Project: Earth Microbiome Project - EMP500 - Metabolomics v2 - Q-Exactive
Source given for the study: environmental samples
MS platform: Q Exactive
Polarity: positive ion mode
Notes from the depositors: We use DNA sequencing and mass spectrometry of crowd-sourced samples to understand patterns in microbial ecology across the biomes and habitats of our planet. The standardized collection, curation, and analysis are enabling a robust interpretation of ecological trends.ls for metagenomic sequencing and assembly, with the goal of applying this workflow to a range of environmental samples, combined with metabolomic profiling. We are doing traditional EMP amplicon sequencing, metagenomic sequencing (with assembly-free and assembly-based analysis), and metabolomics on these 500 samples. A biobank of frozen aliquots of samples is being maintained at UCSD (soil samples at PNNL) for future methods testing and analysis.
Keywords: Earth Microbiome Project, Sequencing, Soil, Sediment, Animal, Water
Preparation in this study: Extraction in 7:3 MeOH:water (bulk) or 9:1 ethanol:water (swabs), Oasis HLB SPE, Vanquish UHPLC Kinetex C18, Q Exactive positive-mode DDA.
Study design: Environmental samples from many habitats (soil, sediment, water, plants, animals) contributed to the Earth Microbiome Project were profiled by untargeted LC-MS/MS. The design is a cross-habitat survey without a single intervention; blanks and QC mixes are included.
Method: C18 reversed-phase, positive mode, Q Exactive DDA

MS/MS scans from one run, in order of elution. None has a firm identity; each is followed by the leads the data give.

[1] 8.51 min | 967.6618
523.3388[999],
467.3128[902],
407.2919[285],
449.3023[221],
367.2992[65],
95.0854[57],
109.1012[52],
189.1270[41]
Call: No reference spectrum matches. No formula scored well. By mass alone: 109.1012 C8H13+, 95.0854 C7H11+.

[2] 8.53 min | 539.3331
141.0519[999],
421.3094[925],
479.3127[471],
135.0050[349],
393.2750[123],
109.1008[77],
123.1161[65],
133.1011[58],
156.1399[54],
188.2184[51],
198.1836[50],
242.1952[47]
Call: Best ion formula, uncertain: C31H48NaO6+.
Peak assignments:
m/z 109.1008 C8H13+
m/z 135.0050 C5H4NaO3+
m/z 141.0519 C5H10NaO3+
m/z 393.2750 C25H38NaO2+
m/z 421.3094 C29H41O2+
m/z 479.3127 C29H44NaO4+ (C2H4O2 lost)

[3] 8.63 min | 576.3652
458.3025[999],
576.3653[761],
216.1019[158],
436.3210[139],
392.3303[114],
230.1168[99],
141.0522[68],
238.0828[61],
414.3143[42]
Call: Best ion formula, uncertain: C34H51NNaO5+. This ion alone may not settle the call.
Peak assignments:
m/z 141.0522 C5H10NaO3+
m/z 216.1019 C13H14NO2+
m/z 230.1168 C14H16NO2+
m/z 238.0828 C13H13NNaO2+
m/z 392.3303 C28H42N+
m/z 436.3210 C29H42NO2+
m/z 458.3025 C29H41NNaO2+
m/z 576.3653 precursor

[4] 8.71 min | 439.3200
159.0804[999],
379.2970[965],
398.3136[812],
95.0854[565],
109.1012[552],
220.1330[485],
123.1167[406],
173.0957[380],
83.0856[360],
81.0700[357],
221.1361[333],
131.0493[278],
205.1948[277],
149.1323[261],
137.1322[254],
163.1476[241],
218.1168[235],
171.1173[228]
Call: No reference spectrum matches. No formula scored well. By mass alone: 171.1173 C13H15+, 163.1476 C12H19+, 149.1323 C11H17+, 137.1322 C10H17+, 109.1012 C8H13+, 95.0854 C7H11+, 83.0856 C6H11+, 81.0700 C6H9+.

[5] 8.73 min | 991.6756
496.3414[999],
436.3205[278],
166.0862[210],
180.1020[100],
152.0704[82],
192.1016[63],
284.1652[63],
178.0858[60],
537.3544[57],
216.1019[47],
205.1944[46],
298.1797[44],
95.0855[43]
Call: Tentatively the lipid LPC 16:0 (C24H50NO7P, [2M+H]+). This ion alone may not settle the call.
Peak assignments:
m/z 95.0855 C7H11+
m/z 152.0704 C8H10NO2+
m/z 166.0862 C9H12NO2+
m/z 178.0858 C10H12NO2+
m/z 180.1020 C10H14NO2+
m/z 192.1016 C11H14NO2+
m/z 205.1944 C15H25+
m/z 216.1019 C13H14NO2+
m/z 284.1652 C18H22NO2+
m/z 298.1797 C19H24NO2+
m/z 436.3205 C29H42NO2+
m/z 496.3414 C31H46NO4+

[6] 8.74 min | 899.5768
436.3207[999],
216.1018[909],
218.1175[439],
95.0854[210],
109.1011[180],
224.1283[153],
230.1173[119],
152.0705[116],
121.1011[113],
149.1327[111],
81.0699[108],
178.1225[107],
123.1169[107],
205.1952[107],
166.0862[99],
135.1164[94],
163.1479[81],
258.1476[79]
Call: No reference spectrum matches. No formula scored well. By mass alone: 163.1479 C12H19+, 152.0705 C8H10NO2+, 149.1327 C11H17+, 109.1011 C8H13+, 95.0854 C7H11+, 81.0699 C6H9+.

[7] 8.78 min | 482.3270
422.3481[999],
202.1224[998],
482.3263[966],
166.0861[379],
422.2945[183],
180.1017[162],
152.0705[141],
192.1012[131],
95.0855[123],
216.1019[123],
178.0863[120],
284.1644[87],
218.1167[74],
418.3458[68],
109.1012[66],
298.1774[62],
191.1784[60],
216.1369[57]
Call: Best ion formula, uncertain: C30H44NO4+. This scan alone may not settle the call.
Peak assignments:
m/z 95.0855 C7H11+
m/z 109.1012 C8H13+
m/z 152.0705 C8H10NO2+
m/z 166.0861 C9H12NO2+
m/z 178.0863 C10H12NO2+
m/z 180.1017 C10H14NO2+
m/z 191.1784 C14H23+
m/z 192.1012 C11H14NO2+
m/z 202.1224 C13H16NO+
m/z 216.1019 C13H14NO2+
m/z 218.1167 C13H16NO2+
m/z 284.1644 C18H22NO2+
m/z 482.3263 precursor

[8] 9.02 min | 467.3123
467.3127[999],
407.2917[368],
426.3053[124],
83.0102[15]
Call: Best ion formula, uncertain: C28H44NaO4+.
Ranked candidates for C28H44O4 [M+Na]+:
16beta-Acetoxy-20,24-dimethyl-12,24-dioxo-25-norscalarane, CCC1(C)CCCC2(C)C1CCC1(C)C3CC(OC(C)=O)C(C(C)=O)CC3(C)C(=O)CC21, p=0.20
CC(=O)CCC1OC2CC3C4CCC5CC(OC(C)=O)CCC5(C)C4CCC3(C)C2C1C, p=0.03
something else, p=0.77
Peak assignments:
m/z 83.0102 C2H4NaO2+
m/z 407.2917 C26H40NaO2+ (C2H4O2 lost)
m/z 467.3127 precursor

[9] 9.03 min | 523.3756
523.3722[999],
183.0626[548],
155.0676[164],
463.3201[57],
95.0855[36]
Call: Best ion formula, uncertain: C32H52NaO4+.
Peak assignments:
m/z 95.0855 C7H11+
m/z 155.0676 C6H12NaO3+
m/z 183.0626 C7H12NaO4+
m/z 523.3722 precursor

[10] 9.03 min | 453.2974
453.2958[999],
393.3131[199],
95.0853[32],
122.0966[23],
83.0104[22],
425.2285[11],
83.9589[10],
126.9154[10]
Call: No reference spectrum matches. Tentative formulas, best first: C27H42NaO4+, score 0.08. By mass alone: 122.0966 C8H12N+, 95.0853 C7H11+.

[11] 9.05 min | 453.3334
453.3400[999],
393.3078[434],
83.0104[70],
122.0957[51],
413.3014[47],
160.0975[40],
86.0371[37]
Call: Best ion formula, uncertain: C28H46NaO3+. This ion alone may not settle the call.

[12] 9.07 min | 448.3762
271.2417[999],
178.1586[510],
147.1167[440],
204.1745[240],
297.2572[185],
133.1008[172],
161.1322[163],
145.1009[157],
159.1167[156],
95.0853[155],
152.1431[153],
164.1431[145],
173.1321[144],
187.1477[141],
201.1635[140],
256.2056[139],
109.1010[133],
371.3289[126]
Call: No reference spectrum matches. No formula scored well. By mass alone: 173.1321 C13H17+, 164.1431 C11H18N+, 161.1322 C12H17+, 159.1167 C12H15+, 152.1431 C10H18N+, 147.1167 C11H15+, 145.1009 C11H13+, 109.1010 C8H13+, 95.0853 C7H11+.

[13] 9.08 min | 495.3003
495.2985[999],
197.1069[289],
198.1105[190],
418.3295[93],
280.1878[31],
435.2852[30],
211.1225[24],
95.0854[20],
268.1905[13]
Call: Composition C29H45NaO3P+; not identified further. This ion alone may not settle the call.

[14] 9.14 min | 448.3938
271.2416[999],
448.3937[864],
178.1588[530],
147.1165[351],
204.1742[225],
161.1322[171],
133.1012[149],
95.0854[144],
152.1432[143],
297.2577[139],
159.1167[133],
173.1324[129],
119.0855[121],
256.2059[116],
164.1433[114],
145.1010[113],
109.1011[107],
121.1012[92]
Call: Best ion formula, uncertain: C32H50N+. This ion alone may not settle the call.
Peak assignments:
m/z 95.0854 C7H11+
m/z 109.1011 C8H13+
m/z 119.0855 C9H11+
m/z 145.1010 C11H13+
m/z 147.1165 C11H15+
m/z 152.1432 C10H18N+
m/z 159.1167 C12H15+
m/z 161.1322 C12H17+
m/z 164.1433 C11H18N+
m/z 173.1324 C13H17+
m/z 178.1588 C12H20N+
m/z 204.1742 C14H22N+
m/z 256.2059 C18H26N+
m/z 271.2416 C20H31+
m/z 297.2577 C22H33+
m/z 448.3937 precursor

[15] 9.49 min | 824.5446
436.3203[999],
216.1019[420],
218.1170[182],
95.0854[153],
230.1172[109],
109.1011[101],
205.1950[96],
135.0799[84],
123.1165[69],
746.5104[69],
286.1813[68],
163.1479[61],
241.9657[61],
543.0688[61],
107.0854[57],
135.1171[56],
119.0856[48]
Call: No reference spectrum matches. No formula scored well. By mass alone: 163.1479 C12H19+, 109.1011 C8H13+, 107.0854 C8H11+, 95.0854 C7H11+.

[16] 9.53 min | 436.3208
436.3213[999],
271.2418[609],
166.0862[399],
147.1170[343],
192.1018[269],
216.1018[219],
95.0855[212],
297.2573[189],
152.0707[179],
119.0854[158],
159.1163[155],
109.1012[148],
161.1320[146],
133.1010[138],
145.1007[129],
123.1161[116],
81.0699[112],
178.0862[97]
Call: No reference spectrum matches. Tentative formulas, best first: C29H42NO2+, score 0.89. Under C29H42NO2+: fragments: 297.2573 C22H33+, 271.2418 C20H31+, 216.1018 C13H14NO2+, 192.1018 C11H14NO2+, 178.0862 C10H12NO2+, 166.0862 C9H12NO2+, 161.1320 C12H17+, 159.1163 C12H15+, 152.0707 C8H10NO2+, 147.1170 C11H15+, 145.1007 C11H13+, 119.0854 C9H11+, 109.1012 C8H13+, 95.0855 C7H11+, 81.0699 C6H9+.

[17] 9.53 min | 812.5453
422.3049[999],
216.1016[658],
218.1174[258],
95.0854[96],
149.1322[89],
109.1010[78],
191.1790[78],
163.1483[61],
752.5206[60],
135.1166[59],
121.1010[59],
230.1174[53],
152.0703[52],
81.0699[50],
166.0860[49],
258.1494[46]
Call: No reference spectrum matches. No formula scored well. By mass alone: 163.1483 C12H19+, 152.0703 C8H10NO2+, 149.1322 C11H17+, 109.1010 C8H13+, 95.0854 C7H11+.

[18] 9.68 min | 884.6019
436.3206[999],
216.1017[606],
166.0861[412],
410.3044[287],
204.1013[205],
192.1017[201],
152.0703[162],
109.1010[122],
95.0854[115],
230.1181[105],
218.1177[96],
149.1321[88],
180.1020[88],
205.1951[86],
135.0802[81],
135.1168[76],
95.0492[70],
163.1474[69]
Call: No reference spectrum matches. No formula scored well. By mass alone: 163.1474 C12H19+, 152.0703 C8H10NO2+, 149.1321 C11H17+, 135.0802 C9H11O+, 109.1010 C8H13+, 95.0854 C7H11+, 95.0492 C6H7O+.

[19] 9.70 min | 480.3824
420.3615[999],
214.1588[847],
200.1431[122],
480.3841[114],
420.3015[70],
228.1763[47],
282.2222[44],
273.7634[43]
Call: Best ion formula, uncertain: C32H50NO2+.
Peak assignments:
m/z 200.1431 C14H18N+
m/z 214.1588 C15H20N+
m/z 282.2222 C20H28N+
m/z 420.3615 C30H46N+ (C2H4O2 lost)
m/z 480.3841 precursor

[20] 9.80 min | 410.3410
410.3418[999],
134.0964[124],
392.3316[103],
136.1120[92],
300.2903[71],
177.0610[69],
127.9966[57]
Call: Best ion formula, uncertain: C28H44NO+.
Ranked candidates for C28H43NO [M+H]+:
CC(C)(C)c1ccc(C(C)(C)CCC(C)(C)c2ccc(C(C)(C)C)nc2)c(CO)c1, p=0.12
CC(CCc1cccnc1)C1CCC2C3CCC4CC(O)CCC4(C)C3CCC12C, p=0.08
CC(C)(C)CC(C)(C)c1ccc(Nc2ccc(C(C)(C)CC(C)(C)CO)cc2)cc1 (in silico), p=0.07
something else, p=0.73
Peak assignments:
m/z 134.0964 C9H12N+
m/z 136.1120 C9H14N+
m/z 392.3316 C28H42N+ (H2O lost)
m/z 410.3418 precursor

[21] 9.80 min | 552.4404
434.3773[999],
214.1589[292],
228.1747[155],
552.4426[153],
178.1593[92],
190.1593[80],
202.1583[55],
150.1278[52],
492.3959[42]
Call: Best ion formula, uncertain: C36H58NO3+.
Peak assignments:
m/z 150.1278 C10H16N+
m/z 178.1593 C12H20N+
m/z 190.1593 C13H20N+
m/z 202.1583 C14H20N+
m/z 214.1589 C15H20N+
m/z 228.1747 C16H22N+
m/z 434.3773 C31H48N+
m/z 552.4426 precursor

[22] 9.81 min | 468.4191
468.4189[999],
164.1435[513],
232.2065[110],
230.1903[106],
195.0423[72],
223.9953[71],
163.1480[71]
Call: Best ion formula, uncertain: C32H54NO+.
Peak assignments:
m/z 163.1480 C12H19+
m/z 164.1435 C11H18N+
m/z 230.1903 C16H24N+
m/z 232.2065 C16H26N+
m/z 468.4189 precursor

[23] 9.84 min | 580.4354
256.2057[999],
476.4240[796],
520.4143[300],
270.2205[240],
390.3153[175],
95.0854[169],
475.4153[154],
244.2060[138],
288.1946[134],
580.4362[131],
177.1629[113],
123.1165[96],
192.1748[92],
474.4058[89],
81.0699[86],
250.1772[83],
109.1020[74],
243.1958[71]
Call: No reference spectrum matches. Tentative formulas, best first: C37H58NO4+, score 0.84. Under C37H58NO4+: main product ions: 520.4143 C35H54NO2+, 476.4240 C34H54N+, 475.4153 C31H55O3+, 390.3153 C28H40N+, 288.1946 C18H26NO2+, 270.2205 C19H28N+, 256.2057 C18H26N+, 244.2060 C17H26N+, 243.1958 C14H27O3+, 192.1748 C13H22N+, 177.1629 C13H21+, 109.1020 C8H13+, 95.0854 C7H11+, 81.0699 C6H9+. Neutral losses: C2H4O2 to 520.4143.

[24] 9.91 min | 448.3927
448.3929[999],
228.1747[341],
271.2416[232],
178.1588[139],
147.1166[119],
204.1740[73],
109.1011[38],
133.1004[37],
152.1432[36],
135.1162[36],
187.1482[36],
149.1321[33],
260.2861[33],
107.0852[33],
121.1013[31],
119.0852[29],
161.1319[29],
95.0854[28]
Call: Best ion formula, uncertain: C32H50N+. This ion alone may not settle the call.
Peak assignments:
m/z 95.0854 C7H11+
m/z 107.0852 C8H11+
m/z 109.1011 C8H13+
m/z 119.0852 C9H11+
m/z 147.1166 C11H15+
m/z 149.1321 C11H17+
m/z 152.1432 C10H18N+
m/z 161.1319 C12H17+
m/z 178.1588 C12H20N+
m/z 187.1482 C14H19+
m/z 204.1740 C14H22N+
m/z 228.1747 C16H22N+
m/z 271.2416 C20H31+
m/z 448.3929 precursor

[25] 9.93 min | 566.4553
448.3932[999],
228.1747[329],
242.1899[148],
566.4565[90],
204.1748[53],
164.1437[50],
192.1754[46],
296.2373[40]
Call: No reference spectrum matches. Tentative formulas, best first: C37H60NO3+, score 0.80. Under C37H60NO3+: assigned ions: 448.3932 C32H50N+, 296.2373 C21H30N+, 242.1899 C17H24N+, 228.1747 C16H22N+, 204.1748 C14H22N+, 164.1437 C11H18N+.
